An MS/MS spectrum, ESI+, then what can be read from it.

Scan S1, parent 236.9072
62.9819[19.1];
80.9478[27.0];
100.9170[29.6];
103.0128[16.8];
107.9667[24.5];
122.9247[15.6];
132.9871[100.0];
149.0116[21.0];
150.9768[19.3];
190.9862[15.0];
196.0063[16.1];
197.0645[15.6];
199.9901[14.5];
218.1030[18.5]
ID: No confident formula. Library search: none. RT = 0.3 min

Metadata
Source given for the study: built environment
MS platform: Q Exactive
Sample metadata: method: C18 positive ESI Q Exactive Plus; setting: research building; surface location: stair_handrail; extract: 50% ethanol; material: wood surface swab
Data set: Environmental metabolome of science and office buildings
Keywords: built environment
Repository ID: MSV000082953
